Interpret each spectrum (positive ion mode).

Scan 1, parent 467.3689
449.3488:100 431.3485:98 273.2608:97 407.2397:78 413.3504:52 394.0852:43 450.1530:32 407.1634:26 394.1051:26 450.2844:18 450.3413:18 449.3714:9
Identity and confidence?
Ion formula probably C28H51O5+. This scan alone may not settle the call. Retention 0.9 min.

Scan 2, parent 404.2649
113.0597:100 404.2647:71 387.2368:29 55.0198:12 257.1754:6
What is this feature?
Likely formula C20H34O7 ([M+NH4]+, ion C20H38NO7+). This scan alone may not settle the call. Confidence 0.78. Retention 1.2 min.
Annotated peaks: 404.2647 = C20H38NO7+ (precursor); 387.2368 = C20H35O7+ (NH3 lost); 257.1754 = C14H25O4+; 113.0597 = C6H9O2+

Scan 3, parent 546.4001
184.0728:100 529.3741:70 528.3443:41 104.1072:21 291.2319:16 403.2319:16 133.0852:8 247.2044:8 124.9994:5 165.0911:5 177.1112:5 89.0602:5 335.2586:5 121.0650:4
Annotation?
Mass differences fit NH3 to 529.3741. By mass alone: 104.1072 C5H14NO+. Often a marker: 104.1072 (choline); isomers are possible. No formula scored well. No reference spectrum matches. Retention 1.6 min.

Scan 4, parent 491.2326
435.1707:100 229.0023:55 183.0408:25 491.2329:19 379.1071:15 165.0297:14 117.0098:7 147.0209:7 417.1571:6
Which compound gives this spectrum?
Ion formula probably C23H41O7P2+. Likely class: Benzene and substituted derivatives. Confidence 0.59. Retention 1.9 min.
Annotated peaks: 491.2329 = C23H41O7P2+ (precursor); 435.1707 = C19H33O7P2+ (C4H8 lost); 417.1571 = C19H31O6P2+ (C4H10O lost); 379.1071 = C15H25O7P2+; 229.0023 = C5H11O6P2+; 147.0209 = C5H8O3P+

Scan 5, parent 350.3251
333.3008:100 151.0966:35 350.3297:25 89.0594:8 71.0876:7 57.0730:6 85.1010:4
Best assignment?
[M+NH4]+ of C19H40O4; a weak lead is 2-[2-(2-tridecoxyethoxy)ethoxy]ethanol, CCCCCCCCCCCCCOCCOCCOCCO or something close to it. Confidence 0.51. Retention 2.0 min.
Annotated peaks: 350.3297 = C19H44NO4+ (precursor); 333.3008 = C19H41O4+ (NH3 lost); 151.0966 = C6H15O4+; 85.1010 = C6H13+
Possible structures for C19H40O4 [M+NH4]+ (probability): 2-[2-(2-tridecoxyethoxy)ethoxy]ethanol, CCCCCCCCCCCCCOCCOCCOCCO, p=35%; 2-[2-[2-(11-methyldodecoxy)ethoxy]ethoxy]ethanol, CC(C)CCCCCCCCCCOCCOCCOCCO, p=5%; other, p=60%

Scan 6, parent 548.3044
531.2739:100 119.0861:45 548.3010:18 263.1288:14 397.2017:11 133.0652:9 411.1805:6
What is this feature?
Likely formula C33H38O6 ([M+NH4]+, ion C33H42NO6+). Confidence 0.90. Retention 2.1 min.
Annotated peaks: 548.3010 = C33H42NO6+ (precursor); 531.2739 = C33H39O6+ (NH3 lost); 411.1805 = C24H27O6+; 397.2017 = C24H29O5+; 263.1288 = C15H19O4+; 133.0652 = C9H9O+; 119.0861 = C9H11+

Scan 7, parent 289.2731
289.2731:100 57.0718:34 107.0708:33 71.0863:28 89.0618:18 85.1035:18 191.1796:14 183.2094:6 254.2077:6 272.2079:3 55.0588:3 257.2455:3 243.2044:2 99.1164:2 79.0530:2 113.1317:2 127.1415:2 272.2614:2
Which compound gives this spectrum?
Ion formula C17H37O3+; adduct and structure open. This ion alone may not settle the call. Retention 2.1 min.

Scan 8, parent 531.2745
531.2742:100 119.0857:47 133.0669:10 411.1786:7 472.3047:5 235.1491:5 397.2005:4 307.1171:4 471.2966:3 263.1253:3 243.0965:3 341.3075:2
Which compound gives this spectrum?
Ion formula probably C33H39O6+. This ion alone may not settle the call. Confidence 0.82. Retention 2.3 min.
Annotated peaks: 531.2742 = C33H39O6+ (precursor); 411.1786 = C24H27O6+; 397.2005 = C24H29O5+; 307.1171 = C16H19O6+; 235.1491 = C18H19+; 119.0857 = C9H11+

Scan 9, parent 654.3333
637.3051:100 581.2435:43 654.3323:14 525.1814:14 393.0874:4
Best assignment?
[M+NH4]+ of C33H50O8P2; best candidate, uncertain: CC(C)(C)c1ccc(OP2(=O)OCC3(CO2)COP(=O)(Oc2ccc(C(C)(C)C)cc2C(C)(C)C)OC3)c(C(C)(C)C)c1. Confidence 0.63. Retention 2.8 min.
Annotated peaks: 654.3323 = C33H54NO8P2+ (precursor); 637.3051 = C33H51O8P2+ (NH3 lost); 581.2435 = C29H43O8P2+ (C4H11N lost); 525.1814 = C25H35O8P2+; 393.0874 = C15H23O8P2+
Possible structures for C33H50O8P2 [M+NH4]+ (probability): CC(C)(C)c1ccc(OP2(=O)OCC3(CO2)COP(=O)(Oc2ccc(C(C)(C)C)cc2C(C)(C)C)OC3)c(C(C)(C)C)c1, p=63%; other, p=37%

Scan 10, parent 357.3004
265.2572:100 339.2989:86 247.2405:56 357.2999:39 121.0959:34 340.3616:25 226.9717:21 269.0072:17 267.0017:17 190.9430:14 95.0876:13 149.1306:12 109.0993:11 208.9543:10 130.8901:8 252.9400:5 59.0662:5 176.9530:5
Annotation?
Ion formula C21H41O4+; adduct and structure open. This scan alone may not settle the call. Retention 3.0 min.

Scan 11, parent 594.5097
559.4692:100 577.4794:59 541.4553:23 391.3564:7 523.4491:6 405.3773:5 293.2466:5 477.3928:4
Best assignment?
Likely formula C36H64O5 ([M+NH4]+, ion C36H68NO5+). Confidence 0.86. Retention 3.1 min.
Annotated peaks: 577.4794 = C36H65O5+ (NH3 lost); 559.4692 = C36H63O4+ (H2O + NH3 lost); 523.4491 = C36H59O2+ (H9NO3 lost); 477.3928 = C30H53O4+; 391.3564 = C26H47O2+; 293.2466 = C19H33O2+

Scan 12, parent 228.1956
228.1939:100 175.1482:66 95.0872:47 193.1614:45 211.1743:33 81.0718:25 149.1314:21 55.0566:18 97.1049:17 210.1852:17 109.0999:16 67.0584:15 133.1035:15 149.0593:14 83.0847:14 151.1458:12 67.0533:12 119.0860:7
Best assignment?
Mass differences fit H2O to 210.1852. By mass alone: 83.0847 C6H11+. No formula scored well. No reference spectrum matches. Retention 3.1 min.

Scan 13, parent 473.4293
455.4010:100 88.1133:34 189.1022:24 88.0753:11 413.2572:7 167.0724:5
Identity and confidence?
By mass alone: 88.1133 C5H14N+, 88.0753 C4H10NO+. No formula scored well. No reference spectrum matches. Retention 3.1 min.

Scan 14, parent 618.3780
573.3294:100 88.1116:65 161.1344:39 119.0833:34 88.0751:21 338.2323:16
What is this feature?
By mass alone: 88.1116 C5H14N+, 88.0751 C4H10NO+. No formula scored well. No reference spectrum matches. Retention 3.1 min.

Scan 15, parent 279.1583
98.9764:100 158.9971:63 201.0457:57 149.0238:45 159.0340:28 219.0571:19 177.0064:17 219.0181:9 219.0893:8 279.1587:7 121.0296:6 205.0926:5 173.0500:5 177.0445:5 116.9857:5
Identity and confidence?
Reads as calcium adduct ion (CaC10H27N2O4+). Confidence 0.73. Retention 3.1 min.

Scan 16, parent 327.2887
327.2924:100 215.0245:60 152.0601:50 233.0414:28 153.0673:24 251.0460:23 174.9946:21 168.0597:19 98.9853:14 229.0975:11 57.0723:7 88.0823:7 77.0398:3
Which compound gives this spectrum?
Ion formula probably C20H39O3+. This scan alone may not settle the call. Retention 3.1 min.

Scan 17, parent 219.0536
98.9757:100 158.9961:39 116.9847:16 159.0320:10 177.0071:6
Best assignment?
Reads as metal adduct ion. Confidence 0.60. Retention 3.2 min.

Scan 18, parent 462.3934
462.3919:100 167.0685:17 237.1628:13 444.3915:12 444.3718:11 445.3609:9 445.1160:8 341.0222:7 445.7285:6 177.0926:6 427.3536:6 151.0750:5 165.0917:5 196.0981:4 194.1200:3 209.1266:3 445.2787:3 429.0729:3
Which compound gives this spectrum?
Ion formula probably C29H52NO3+. This scan alone may not settle the call. Retention 3.6 min.

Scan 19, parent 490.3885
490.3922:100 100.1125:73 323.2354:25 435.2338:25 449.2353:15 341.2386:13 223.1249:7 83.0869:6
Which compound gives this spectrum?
Ion formula probably C30H52NO4+. Retention 3.6 min.

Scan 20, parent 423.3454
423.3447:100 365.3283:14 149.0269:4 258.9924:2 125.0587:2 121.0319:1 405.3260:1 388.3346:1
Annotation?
Ion formula C24H48NaO4+; adduct and structure open. This ion alone may not settle the call. Retention 3.7 min.

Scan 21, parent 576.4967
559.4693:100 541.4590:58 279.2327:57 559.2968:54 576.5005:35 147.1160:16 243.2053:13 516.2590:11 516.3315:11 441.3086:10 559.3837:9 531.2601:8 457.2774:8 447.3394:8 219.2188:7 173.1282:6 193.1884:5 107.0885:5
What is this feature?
Ion formula probably C36H66NO4+. Confidence 0.75. Retention 3.7 min.
Annotated peaks: 576.5005 = C36H66NO4+ (precursor); 559.4693 = C36H63O4+ (NH3 lost); 541.4590 = C36H61O3+ (H2O + NH3 lost); 279.2327 = C18H31O2+; 147.1160 = C11H15+

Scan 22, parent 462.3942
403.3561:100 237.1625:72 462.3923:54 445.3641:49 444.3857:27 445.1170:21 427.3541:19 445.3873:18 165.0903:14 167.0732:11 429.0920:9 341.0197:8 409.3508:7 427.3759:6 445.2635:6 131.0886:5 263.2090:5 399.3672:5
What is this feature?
Ion formula probably C29H52NO3+. This scan alone may not settle the call. Confidence 0.79. Retention 3.8 min.
Annotated peaks: 462.3923 = C29H52NO3+ (precursor); 444.3857 = C29H50NO2+ (H2O lost); 403.3561 = C27H47O2+ (C2H5NO lost); 237.1625 = C18H21+; 165.0903 = C10H13O2+

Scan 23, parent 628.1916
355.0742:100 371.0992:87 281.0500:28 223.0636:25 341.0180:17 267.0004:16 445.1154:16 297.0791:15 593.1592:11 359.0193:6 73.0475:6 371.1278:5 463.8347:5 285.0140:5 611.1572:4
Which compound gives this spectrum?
Reads as siloxane background ion. Confidence 0.95. Retention 3.9 min.

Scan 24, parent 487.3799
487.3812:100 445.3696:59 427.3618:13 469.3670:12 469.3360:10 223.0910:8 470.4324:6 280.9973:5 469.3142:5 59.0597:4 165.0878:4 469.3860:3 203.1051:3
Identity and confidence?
Ion formula probably C31H51O4+. This scan alone may not settle the call. Confidence 0.76. Retention 4.7 min.
Annotated peaks: 487.3812 = C31H51O4+ (precursor); 469.3670 = C31H49O3+ (H2O lost); 445.3696 = C29H49O3+ (C2H2O lost)

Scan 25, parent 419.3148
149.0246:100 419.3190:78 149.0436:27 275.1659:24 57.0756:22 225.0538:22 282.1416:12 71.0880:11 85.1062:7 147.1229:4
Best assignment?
Likely formula C26H42O4 ([M+H]+, ion C26H43O4+). Likely class: Benzene and substituted derivatives. Confidence 0.82. Retention 4.7 min.
Annotated peaks: 419.3190 = C26H43O4+ (precursor); 275.1659 = C17H23O3+; 149.0246 = C8H5O3+
Possible structures for C26H42O4 [M+H]+ (probability): Diisononyl phthalate, CC(C)CCCCCCOC(=O)c1ccccc1C(=O)OCCCCCCC(C)C, p=30%; bis(4,6-dimethylheptyl) benzene-1,2-dicarboxylate, CC(C)CC(C)CCCOC(=O)c1ccccc1C(=O)OCCCC(C)CC(C)C, p=11%; Dinonyl phthalate, CCCCCCCCCOC(=O)c1ccccc1C(=O)OCCCCCCCCC, p=6%; Di(2-nonyl) phthalate, CCCCCCCC(C)OC(=O)c1ccccc1C(=O)OC(C)CCCCCCC, p=4%; bis(4,5-dimethylheptyl) benzene-1,2-dicarboxylate, CCC(C)C(C)CCCOC(=O)c1ccccc1C(=O)OCCCC(C)C(C)CC, p=4%; other, p=45%

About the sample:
Organism or sample type: Homo sapiens
Material: plasma
Time: visit 1
Clinical group: metabolic syndrome
Title: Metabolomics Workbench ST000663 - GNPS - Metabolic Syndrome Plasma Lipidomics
